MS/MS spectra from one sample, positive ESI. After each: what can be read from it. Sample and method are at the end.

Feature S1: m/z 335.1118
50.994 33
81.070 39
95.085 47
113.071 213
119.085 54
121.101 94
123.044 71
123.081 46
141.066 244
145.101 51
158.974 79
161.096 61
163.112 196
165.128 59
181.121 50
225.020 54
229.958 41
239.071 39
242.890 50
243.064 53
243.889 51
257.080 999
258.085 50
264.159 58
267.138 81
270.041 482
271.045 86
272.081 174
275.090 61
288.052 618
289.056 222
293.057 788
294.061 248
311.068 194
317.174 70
Ion C17H19O7+, likely [M+H]+ of C17H18O7; structure open. Some main peaks are unassigned, so the spectrum may be mixed. RT 0.9 min.

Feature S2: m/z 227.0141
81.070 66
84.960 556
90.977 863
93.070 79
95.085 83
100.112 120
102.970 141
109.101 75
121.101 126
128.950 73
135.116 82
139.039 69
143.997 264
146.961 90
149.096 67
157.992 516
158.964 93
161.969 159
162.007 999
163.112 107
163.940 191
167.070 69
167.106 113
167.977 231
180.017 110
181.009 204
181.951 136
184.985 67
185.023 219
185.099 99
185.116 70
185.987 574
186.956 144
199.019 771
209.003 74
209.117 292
Neutral losses: CO to 199.019, CH2O2 to 181.009. RT 4.1 min.

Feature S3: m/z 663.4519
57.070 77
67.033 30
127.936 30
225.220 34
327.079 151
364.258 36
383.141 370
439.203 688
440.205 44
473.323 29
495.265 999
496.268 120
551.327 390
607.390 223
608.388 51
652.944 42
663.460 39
Neutral losses: C4H8 to 607.390. [M+H]+ of C42H63O4P; probably Tris(2,4-di-tert-butylphenyl)phosphate, CC(C)(C)c1ccc(OP(=O)(Oc2ccc(C(C)(C)C)cc2C(C)(C)C)Oc2ccc(C(C)(C)C)cc2C(C)(C)C)c(C(C)(C)C)c1 or a near isomer. Likely class: Organic phosphoric acids and derivatives. RT 4.3 min.
Ranked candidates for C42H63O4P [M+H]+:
  Tris(2,4-di-tert-butylphenyl)phosphate, CC(C)(C)c1ccc(OP(=O)(Oc2ccc(C(C)(C)C)cc2C(C)(C)C)Oc2ccc(C(C)(C)C)cc2C(C)(C)C)c(C(C)(C)C)c1 41%
  none of these 59%

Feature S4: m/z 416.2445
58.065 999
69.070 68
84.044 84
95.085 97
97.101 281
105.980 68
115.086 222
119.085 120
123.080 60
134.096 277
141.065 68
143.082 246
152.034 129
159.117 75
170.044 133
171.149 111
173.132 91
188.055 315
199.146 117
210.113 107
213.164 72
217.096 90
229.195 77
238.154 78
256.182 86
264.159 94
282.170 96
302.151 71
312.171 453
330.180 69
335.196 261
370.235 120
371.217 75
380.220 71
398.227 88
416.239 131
Fragments with one fitting formula: 134.096 C9H12N+, 97.101 C7H13+, 58.065 C3H8N+. RT 5.0 min.

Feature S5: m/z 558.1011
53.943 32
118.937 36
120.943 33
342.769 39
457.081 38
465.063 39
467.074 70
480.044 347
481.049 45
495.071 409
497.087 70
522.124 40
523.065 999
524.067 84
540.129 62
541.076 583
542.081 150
Neutral losses: H2O + NH3 to 523.065. Ion C29H20NO11+, likely [M+NH4]+ of C29H16O11; structure open. This scan alone may not settle the call. RT 6.1 min.

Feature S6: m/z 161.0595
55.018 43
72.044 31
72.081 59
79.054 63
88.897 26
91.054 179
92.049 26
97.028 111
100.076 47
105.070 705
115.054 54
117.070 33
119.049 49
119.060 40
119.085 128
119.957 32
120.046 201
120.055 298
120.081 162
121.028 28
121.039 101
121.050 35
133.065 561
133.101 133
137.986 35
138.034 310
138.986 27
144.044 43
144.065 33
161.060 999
Neutral losses: CO to 133.065. Fragments with one fitting formula: 120.055 C6H6N3+, 105.070 C8H9+, 91.054 C7H7+. Commonly read as 91.054 (benzyl or tropylium), though other structures fit. RT 6.5 min.

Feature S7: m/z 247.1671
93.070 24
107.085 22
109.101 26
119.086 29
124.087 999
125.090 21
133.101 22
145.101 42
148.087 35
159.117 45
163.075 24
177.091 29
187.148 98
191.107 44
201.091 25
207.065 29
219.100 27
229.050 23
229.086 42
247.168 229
Ion formula probably C16H23O2+. RT 6.9 min.

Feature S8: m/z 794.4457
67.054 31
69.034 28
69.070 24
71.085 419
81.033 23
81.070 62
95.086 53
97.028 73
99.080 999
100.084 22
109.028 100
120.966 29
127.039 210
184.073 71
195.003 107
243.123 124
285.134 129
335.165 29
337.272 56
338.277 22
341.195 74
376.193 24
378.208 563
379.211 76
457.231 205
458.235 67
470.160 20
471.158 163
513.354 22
Fragments with one fitting formula: 127.039 C6H7O3+, 99.080 C6H11O+, 71.085 C5H11+. RT 7.7 min.

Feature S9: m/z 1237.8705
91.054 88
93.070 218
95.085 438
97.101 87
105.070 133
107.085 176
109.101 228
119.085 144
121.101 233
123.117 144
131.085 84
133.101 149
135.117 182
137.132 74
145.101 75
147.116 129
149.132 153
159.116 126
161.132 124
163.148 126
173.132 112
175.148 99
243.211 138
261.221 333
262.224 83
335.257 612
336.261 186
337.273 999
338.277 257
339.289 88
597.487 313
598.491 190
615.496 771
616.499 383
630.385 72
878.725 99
Fragments with one fitting formula: 121.101 C9H13+, 109.101 C8H13+, 95.085 C7H11+. RT 8.2 min.

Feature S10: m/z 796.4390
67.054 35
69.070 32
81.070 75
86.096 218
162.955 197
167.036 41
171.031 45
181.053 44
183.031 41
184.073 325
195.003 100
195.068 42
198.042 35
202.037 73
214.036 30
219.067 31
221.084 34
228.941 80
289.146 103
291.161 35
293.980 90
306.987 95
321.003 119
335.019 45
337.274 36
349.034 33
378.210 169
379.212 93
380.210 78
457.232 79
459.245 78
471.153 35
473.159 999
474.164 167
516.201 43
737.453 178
Fragments with one fitting formula: 86.096 C5H12N+, 81.070 C6H9+. RT 8.2 min.

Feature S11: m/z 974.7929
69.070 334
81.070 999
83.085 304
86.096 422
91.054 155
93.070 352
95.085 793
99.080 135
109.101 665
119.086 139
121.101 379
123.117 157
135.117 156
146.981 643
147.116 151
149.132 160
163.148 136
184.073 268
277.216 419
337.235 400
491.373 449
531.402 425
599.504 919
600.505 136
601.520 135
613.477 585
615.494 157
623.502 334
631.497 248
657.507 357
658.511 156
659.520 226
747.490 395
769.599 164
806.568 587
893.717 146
Fragments with one fitting formula: 109.101 C8H13+, 95.085 C7H11+, 81.070 C6H9+. RT 8.8 min.

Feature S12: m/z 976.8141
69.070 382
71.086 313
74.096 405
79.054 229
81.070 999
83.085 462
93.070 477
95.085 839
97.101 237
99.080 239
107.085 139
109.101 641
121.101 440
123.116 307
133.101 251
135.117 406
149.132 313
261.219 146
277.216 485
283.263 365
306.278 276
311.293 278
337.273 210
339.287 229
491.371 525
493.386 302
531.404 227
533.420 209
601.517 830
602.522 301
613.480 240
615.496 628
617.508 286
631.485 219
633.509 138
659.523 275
Fragments with one fitting formula: 109.101 C8H13+, 95.085 C7H11+, 81.070 C6H9+. RT 10.9 min.

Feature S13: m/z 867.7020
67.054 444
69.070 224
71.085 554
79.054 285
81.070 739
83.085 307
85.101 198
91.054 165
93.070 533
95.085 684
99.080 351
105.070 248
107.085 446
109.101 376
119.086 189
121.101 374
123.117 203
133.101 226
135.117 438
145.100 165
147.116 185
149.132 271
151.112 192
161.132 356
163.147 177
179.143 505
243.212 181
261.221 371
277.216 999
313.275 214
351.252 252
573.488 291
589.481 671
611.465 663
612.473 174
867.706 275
Fragments with one fitting formula: 95.085 C7H11+, 81.070 C6H9+, 71.085 C5H11+. RT 11.0 min.

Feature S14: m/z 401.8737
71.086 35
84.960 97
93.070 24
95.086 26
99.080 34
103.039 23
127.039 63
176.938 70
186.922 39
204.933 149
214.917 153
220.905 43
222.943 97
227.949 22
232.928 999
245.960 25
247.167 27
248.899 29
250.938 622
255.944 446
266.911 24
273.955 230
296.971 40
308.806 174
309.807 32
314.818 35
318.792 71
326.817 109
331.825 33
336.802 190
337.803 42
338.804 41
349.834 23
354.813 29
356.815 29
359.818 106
Likely inorganic or metal-containing ion. RT 12.2 min.

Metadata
MS platform: Q Exactive
Study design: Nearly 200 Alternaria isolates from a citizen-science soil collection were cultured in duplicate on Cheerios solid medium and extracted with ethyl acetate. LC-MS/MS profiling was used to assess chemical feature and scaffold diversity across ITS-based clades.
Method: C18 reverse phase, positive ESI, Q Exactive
Run type: pooled QC
Data set: Chemical and Genetic Fungal Diversity
Accession: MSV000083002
